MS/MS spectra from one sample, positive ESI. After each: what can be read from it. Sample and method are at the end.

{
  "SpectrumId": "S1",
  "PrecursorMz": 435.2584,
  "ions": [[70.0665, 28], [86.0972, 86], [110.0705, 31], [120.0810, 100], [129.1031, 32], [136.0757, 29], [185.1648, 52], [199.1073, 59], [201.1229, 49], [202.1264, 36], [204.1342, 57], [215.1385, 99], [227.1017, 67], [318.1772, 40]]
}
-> Not annotated. RT = 177 s

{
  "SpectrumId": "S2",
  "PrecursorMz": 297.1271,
  "ions": [[70.0668, 6], [84.0817, 31, "C5H10N+"], [86.0981, 18], [101.0736, 8], [103.0559, 9], [110.0718, 18], [120.0804, 100], [121.0840, 9], [129.1014, 21, "C6H13N2O+"], [130.0876, 17], [132.0787, 6], [136.0767, 12], [147.1124, 18, "C6H15N2O2+"], [234.1456, 10]]
}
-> Tentatively H-Met-Phe-OH, CSCCC(N)C(=O)NC(Cc1ccccc1)C(=O)O or a related isomer (C14H20N2O3S, [M+H]+). A better scan would help confirm this. RT = 167 s.
Chance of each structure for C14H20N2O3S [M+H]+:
- H-Met-Phe-OH, CSCCC(N)C(=O)NC(Cc1ccccc1)C(=O)O (0.56)
- none of these (0.44)

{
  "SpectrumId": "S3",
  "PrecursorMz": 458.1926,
  "ions": [[86.0976, 100], [110.0724, 31], [120.0823, 37], [132.0797, 28], [136.0764, 100], [159.0899, 42], [187.0863, 41, "C11H11N2O+"], [189.0880, 47], [199.1798, 29], [201.1223, 52, "C9H17N2O3+"], [215.1396, 70, "C10H19N2O3+"], [217.0818, 41, "C8H13N2O5+"], [229.1556, 38, "C11H21N2O3+"], [246.1264, 41]]
}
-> Likely formula C23H27N3O7 ([M+H]+, ion C23H28N3O7+). A better scan would help confirm this. RT = 186 s.
Chance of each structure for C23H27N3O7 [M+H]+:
- Tyr-Glu-Phe, NC(Cc1ccc(O)cc1)C(=O)NC(CCC(=O)O)C(=O)NC(Cc1ccccc1)C(=O)O (0.46)
- Glu-Tyr-Phe, NC(CCC(=O)O)C(=O)NC(Cc1ccc(O)cc1)C(=O)NC(Cc1ccccc1)C(=O)O (0.07)
- none of these (0.47)

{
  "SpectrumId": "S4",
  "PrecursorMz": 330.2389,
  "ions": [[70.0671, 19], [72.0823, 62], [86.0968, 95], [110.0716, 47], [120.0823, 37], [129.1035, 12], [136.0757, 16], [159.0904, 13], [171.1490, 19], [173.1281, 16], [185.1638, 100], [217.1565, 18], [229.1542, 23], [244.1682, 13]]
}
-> The ion is C16H32N3O4+. A better scan would help confirm this. RT = 176 s

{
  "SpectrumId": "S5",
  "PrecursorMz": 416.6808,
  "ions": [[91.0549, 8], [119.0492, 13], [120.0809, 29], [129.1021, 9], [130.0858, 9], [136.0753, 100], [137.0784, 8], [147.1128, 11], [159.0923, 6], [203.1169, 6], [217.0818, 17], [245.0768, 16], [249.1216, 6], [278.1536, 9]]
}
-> Small ions: 159.0923 C10H11N2+, 147.1128 C6H15N2O2+, 129.1021 C6H13N2O+, 91.0549 C7H7+. RT = 171 s

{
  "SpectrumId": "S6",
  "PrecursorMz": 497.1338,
  "ions": [[76.0228, 8], [130.0498, 100, "C5H8NO3+"], [142.0320, 8, "C6H8NOS+"], [148.0388, 71, "C8H6NO2+"], [162.0234, 12], [170.0270, 8, "C7H8NO2S+"], [172.0603, 41, "C7H10NO4+"], [179.0483, 19], [189.0324, 14, "C6H9N2O3S+"], [229.0643, 11], [245.0587, 7], [247.0745, 32], [275.0695, 43], [282.0903, 7, "C12H16N3O3S+"]]
}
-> Likely formula C20H24N4O9S ([M+H]+, ion C20H25N4O9S+). RT = 177 s.
Chance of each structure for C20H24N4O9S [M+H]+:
- CC(=O)NC(CCC(=O)NC(CSC(=O)c1ccccc1NC=O)C(=O)NCC(=O)O)C(=O)O (in silico) (0.10)
- none of these (0.90)

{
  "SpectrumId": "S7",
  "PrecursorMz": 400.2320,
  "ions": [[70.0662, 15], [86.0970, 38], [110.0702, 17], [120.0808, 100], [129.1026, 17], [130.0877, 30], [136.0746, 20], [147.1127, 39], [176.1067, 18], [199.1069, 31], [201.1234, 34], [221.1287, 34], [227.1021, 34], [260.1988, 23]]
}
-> Small ions: 147.1127 C6H15N2O2+, 129.1026 C6H13N2O+, 86.0970 C5H12N+. RT = 174 s

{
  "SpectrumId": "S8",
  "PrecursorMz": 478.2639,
  "ions": [[70.0663, 30], [86.0972, 62, "C5H12N+"], [120.0808, 31], [127.0864, 28, "C6H11N2O+"], [136.0753, 22], [143.1174, 100, "C7H15N2O+"], [175.1194, 75, "C6H15N4O2+"], [270.1084, 90, "C11H16N3O5+"], [272.1249, 33], [341.1837, 37, "C18H26N2NaO3+"], [369.1763, 35, "C16H25N4O6+"], [393.2106, 65, "C17H30N4NaO5+ (loss of C4H7NO)"], [393.7128, 33], [417.2467, 32, "C20H34N4NaO4+ (loss of CH3NO2)"]]
}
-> Best ion formula, uncertain: C21H37N5NaO6+. This ion alone may not settle the call. RT = 185 s

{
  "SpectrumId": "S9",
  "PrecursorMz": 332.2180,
  "ions": [[86.0971, 42, "C5H12N+"], [87.1014, 3], [110.0718, 3], [120.0813, 5], [128.1068, 11, "C7H14NO+"], [132.1017, 3], [173.1281, 100, "C8H17N2O2+"], [174.1316, 7], [201.1219, 3], [245.1858, 3]]
}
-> Tentatively Ser-Ile-Leu, CCC(C)C(NC(=O)C(N)CO)C(=O)NC(CC(C)C)C(=O)O or a related isomer (C15H29N3O5, [M+H]+). RT = 185 s.
Chance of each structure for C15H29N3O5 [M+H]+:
- Ser-Ile-Ile, CCC(C)C(NC(=O)C(NC(=O)C(N)CO)C(C)CC)C(=O)O (0.16)
- Ser-Ile-Leu, CCC(C)C(NC(=O)C(N)CO)C(=O)NC(CC(C)C)C(=O)O (0.10)
- Ser-Leu-Leu, CC(C)CC(NC(=O)C(CC(C)C)NC(=O)C(N)CO)C(=O)O (0.04)
- Ser-Leu-Ile, CCC(C)C(NC(=O)C(CC(C)C)NC(=O)C(N)CO)C(=O)O (0.04)
- none of these (0.66)

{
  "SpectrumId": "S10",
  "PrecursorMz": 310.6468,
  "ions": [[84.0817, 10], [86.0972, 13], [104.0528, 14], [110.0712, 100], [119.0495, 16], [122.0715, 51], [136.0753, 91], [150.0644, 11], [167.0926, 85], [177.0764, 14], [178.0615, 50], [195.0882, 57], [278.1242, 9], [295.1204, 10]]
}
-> Small ions: 110.0712 C5H8N3+. RT = 169 s

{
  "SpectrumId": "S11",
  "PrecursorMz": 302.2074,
  "ions": [[84.0820, 9], [86.0973, 86, "C5H12N+"], [102.0917, 4], [103.0544, 4, "C8H7+"], [110.0707, 13, "C5H8N3+"], [120.0792, 10], [129.1009, 7], [130.0863, 4], [132.1026, 11, "C6H14NO2+"], [143.1177, 100, "C7H15N2O+"], [156.1020, 5, "C8H14NO2+"], [171.1129, 4, "C8H15N2O2+"], [201.1237, 8, "C9H17N2O3+"], [202.1073, 5, "C9H16NO4+"]]
}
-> Best ion formula, uncertain: C14H28N3O4+. RT = 182 s

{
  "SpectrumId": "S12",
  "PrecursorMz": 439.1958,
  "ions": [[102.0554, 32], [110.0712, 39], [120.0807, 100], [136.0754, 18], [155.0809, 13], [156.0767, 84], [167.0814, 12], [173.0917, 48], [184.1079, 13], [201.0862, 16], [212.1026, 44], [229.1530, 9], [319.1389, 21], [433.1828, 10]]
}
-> Small ions: 173.0917 C7H13N2O3+, 167.0814 C8H11N2O2+, 156.0767 C6H10N3O2+, 110.0712 C5H8N3+, 102.0554 C4H8NO2+. RT = 170 s

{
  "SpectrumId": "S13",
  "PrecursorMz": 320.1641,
  "ions": [[84.0828, 12], [86.0978, 12], [110.0717, 16, "C5H8N3+"], [120.0814, 100], [121.0834, 13], [129.1029, 16, "C6H13N2O+"], [130.0656, 9, "C9H8N+"], [130.0871, 15, "C6H12NO2+"], [132.0792, 9], [143.1191, 10], [144.0799, 8, "C10H10N+"], [159.0907, 15, "C10H11N2+"], [166.0866, 24, "C9H12NO2+"], [177.1038, 11]]
}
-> Likely formula C13H25N3O4S ([M+H]+, ion C13H26N3O4S+). A better scan would help confirm this. RT = 168 s

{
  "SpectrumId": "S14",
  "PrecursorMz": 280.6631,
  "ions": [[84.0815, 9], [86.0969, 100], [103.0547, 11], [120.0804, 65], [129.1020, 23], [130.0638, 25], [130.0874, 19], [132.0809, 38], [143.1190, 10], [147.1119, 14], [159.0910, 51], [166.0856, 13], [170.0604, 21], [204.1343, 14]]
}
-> Unassigned. RT = 173 s

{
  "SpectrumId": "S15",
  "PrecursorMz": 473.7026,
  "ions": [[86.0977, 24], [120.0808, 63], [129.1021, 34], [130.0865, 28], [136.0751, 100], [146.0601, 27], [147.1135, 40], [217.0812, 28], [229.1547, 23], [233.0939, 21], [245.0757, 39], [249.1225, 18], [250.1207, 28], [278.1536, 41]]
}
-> Small ions: 130.0865 C6H12NO2+, 129.1021 C6H13N2O+. RT = 182 s

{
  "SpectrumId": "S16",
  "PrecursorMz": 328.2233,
  "ions": [[70.0663, 34], [84.0822, 5], [86.0970, 30, "C5H12N+"], [110.0713, 15, "C5H8N3+"], [120.0817, 12], [129.1034, 4], [136.0764, 15], [143.1189, 5, "C7H15N2O+"], [169.1344, 9, "C9H17N2O+"], [175.1201, 7], [185.1646, 5, "C10H21N2O+"], [215.1390, 100, "C10H19N2O3+"], [216.1413, 12], [255.1466, 4]]
}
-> Tentatively Ile-Pro-Val, CCC(C)C(N)C(=O)N1CCCC1C(=O)NC(C(=O)O)C(C)C or a related isomer (C16H29N3O4, [M+H]+). RT = 167 s.
Chance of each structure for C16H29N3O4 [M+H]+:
- Leu-Pro-Val, CC(C)CC(N)C(=O)N1CCCC1C(=O)NC(C(=O)O)C(C)C (0.27)
- Ile-Pro-Val, CCC(C)C(N)C(=O)N1CCCC1C(=O)NC(C(=O)O)C(C)C (0.23)
- none of these (0.50)

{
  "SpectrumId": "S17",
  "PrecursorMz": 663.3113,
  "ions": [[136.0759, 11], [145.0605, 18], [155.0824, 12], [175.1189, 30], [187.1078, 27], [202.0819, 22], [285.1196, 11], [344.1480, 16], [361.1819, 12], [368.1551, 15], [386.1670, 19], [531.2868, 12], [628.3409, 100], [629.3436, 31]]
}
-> Small ions: 145.0605 C5H9N2O3+. RT = 183 s

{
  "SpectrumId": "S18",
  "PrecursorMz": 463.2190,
  "ions": [[70.0668, 14], [86.0970, 8, "C5H12N+"], [102.0559, 9, "C4H8NO2+"], [120.0804, 8], [132.1010, 5, "C6H14NO2+"], [136.0767, 7], [155.0812, 10, "C7H11N2O2+"], [173.0926, 17, "C7H13N2O3+"], [189.0865, 6, "C7H13N2O4+"], [201.1241, 9, "C9H17N2O3+"], [243.1334, 5, "C11H19N2O4+"], [263.1391, 100, "C14H19N2O3+"], [264.1423, 18], [461.2534, 5]]
}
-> Likely formula C22H30N4O7 ([M+H]+, ion C22H31N4O7+). RT = 173 s.
Chance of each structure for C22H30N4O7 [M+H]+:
- CC(NC(=O)C(N)CCC(=O)O)C(=O)N1CCCC1C(=O)NC(Cc1ccccc1)C(=O)O (in silico) (0.15)
- CC(N)C(=O)NC(CCC(=O)O)C(=O)N1CCCC1C(=O)NC(Cc1ccccc1)C(=O)O (in silico) (0.03)
- none of these (0.82)

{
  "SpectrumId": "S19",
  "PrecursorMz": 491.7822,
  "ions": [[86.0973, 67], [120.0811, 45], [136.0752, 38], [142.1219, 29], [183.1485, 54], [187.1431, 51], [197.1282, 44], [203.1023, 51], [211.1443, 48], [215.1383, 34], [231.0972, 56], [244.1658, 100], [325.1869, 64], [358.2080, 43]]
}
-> Unassigned. RT = 167 s

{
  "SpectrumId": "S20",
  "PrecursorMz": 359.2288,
  "ions": [[86.0972, 77, "C5H12N+"], [113.1073, 12, "C6H13N2+"], [120.0810, 25], [132.1011, 25, "C6H14NO2+"], [138.0910, 12, "C8H12NO+"], [141.1023, 67, "C7H13N2O+"], [155.1175, 81, "C8H15N2O+"], [156.1014, 33, "C8H14NO2+"], [166.0857, 17, "C9H12NO2+"], [183.1131, 50, "C9H15N2O2+"], [200.1392, 100, "C9H18N3O2+"], [201.1234, 84, "C9H17N2O3+"], [229.1543, 12, "C11H21N2O3+"], [255.1701, 13, "C13H23N2O3+"]]
}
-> Tentatively Asn-Ile-Leu, CCC(C)C(NC(=O)C(N)CC(N)=O)C(=O)NC(CC(C)C)C(=O)O or a related isomer (C16H30N4O5, [M+H]+). RT = 180 s

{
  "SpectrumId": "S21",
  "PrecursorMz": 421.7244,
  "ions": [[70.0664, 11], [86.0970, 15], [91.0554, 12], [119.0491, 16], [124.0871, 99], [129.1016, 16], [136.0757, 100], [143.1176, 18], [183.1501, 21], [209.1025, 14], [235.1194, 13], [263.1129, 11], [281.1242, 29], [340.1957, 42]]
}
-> Small ions: 143.1176 C7H15N2O+, 124.0871 C6H10N3+, 86.0970 C5H12N+. RT = 184 s

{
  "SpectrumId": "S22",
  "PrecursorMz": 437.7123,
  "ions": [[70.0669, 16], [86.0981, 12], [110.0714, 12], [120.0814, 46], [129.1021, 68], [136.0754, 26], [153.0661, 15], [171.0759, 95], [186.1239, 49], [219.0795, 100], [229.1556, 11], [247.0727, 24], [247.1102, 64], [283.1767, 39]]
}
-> Small ions: 171.0759 C7H11N2O3+, 153.0661 C7H9N2O2+, 129.1021 C6H13N2O+, 110.0714 C5H8N3+. RT = 174 s

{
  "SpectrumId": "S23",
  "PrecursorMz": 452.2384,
  "ions": [[70.0658, 32, "C4H8N+"], [86.0972, 16, "C5H12N+"], [110.0710, 27, "C5H8N3+"], [120.0818, 34], [127.0863, 20, "C6H11N2O+"], [129.1031, 15, "C6H13N2O+"], [136.0748, 100], [155.0809, 24, "C7H11N2O2+"], [175.1171, 20], [183.1491, 32, "C10H19N2O+"], [212.1018, 19], [321.1545, 12, "C15H24NNaO5+•"], [418.2108, 15], [442.2757, 21]]
}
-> Best ion formula, uncertain: C20H35N3NaO7+. This ion alone may not settle the call. RT = 171 s

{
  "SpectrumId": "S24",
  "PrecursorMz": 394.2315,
  "ions": [[86.0976, 45], [110.0716, 36, "C5H8N3+"], [120.0810, 45], [121.0825, 12], [129.1036, 24], [130.0861, 16, "C6H12NO2+"], [136.0760, 100], [147.1130, 20, "C6H15N2O2+"], [159.0888, 15], [201.1225, 14, "C9H17N2O3+"], [227.1055, 11], [229.1183, 21, "C10H17N2O4+"], [251.1498, 11], [262.1377, 17]]
}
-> Likely formula C20H31N3O5 ([M+H]+, ion C20H32N3O5+). A better scan would help confirm this. RT = 186 s.
Chance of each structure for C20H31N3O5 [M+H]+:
- Tyr-Val-Leu, CC(C)CC(NC(=O)C(NC(=O)C(N)Cc1ccc(O)cc1)C(C)C)C(=O)O (0.08)
- Tyr-Val-Ile, CCC(C)C(NC(=O)C(NC(=O)C(N)Cc1ccc(O)cc1)C(C)C)C(=O)O (0.05)
- Tyr-Leu-Val, CC(C)CC(NC(=O)C(N)Cc1ccc(O)cc1)C(=O)NC(C(=O)O)C(C)C (0.03)
- none of these (0.84)

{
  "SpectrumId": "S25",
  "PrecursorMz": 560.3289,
  "ions": [[86.0981, 17], [185.1646, 100, "C10H21N2O+"], [186.1691, 19], [197.1277, 23, "C10H17N2O2+"], [200.1394, 21, "C9H18N3O2+"], [213.1595, 97, "C11H21N2O2+"], [215.1386, 53, "C10H19N2O3+"], [219.1324, 12], [229.1188, 23, "C10H17N2O4+"], [229.1550, 32, "C11H21N2O3+"], [243.1350, 19], [279.1348, 20, "C14H19N2O4+"], [342.2020, 56, "C16H28N3O5+"], [343.2051, 12]]
}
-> Tentatively CCC(C)C(NC(=O)C(NC(=O)C(CC(C)C)NC(=O)C(N)CCC(=O)O)C(C)C)C(=O)NC(CO)C(=O)O or a related isomer (C25H45N5O9, [M+H]+). RT = 178 s

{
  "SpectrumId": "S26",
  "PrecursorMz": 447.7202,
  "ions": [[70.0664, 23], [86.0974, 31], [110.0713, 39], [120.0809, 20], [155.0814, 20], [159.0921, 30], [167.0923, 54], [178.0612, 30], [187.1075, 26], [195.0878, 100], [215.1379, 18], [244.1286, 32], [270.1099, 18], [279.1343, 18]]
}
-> Small ions: 159.0921 C10H11N2+, 155.0814 C7H11N2O2+, 110.0713 C5H8N3+. RT = 179 s

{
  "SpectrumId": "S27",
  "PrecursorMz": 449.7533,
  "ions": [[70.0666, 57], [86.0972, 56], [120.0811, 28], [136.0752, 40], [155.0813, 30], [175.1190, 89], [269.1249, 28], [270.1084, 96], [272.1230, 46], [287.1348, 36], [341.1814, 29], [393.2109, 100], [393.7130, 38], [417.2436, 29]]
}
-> Small ions: 155.0813 C7H11N2O2+. RT = 177 s

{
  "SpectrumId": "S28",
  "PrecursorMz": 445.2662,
  "ions": [[86.0971, 100, "C5H12N+"], [120.0809, 58], [132.1014, 38, "C6H14NO2+"], [136.0752, 32], [157.1334, 33, "C8H17N2O+"], [185.1284, 28, "C9H17N2O2+"], [187.1076, 30, "C8H15N2O3+"], [197.1279, 29, "C10H17N2O2+"], [200.1375, 28], [201.1214, 29], [202.0832, 35], [215.1379, 95], [229.1542, 36, "C11H21N2O3+"], [243.1344, 76, "C11H19N2O4+"]]
}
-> Likely formula C20H36N4O7 ([M+H]+, ion C20H37N4O7+). RT = 181 s

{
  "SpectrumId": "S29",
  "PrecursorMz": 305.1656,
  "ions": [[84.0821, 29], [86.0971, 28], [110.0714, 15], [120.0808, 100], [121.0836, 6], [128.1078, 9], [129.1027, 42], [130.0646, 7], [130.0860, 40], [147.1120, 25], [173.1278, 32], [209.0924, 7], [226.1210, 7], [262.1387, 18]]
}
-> Small ions: 130.0860 C6H12NO2+, 130.0646 C9H8N+, 129.1027 C6H13N2O+, 110.0714 C5H8N3+, 86.0971 C5H12N+. RT = 166 s

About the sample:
Sample origin: Mus musculus
Acquired on: impact
Method: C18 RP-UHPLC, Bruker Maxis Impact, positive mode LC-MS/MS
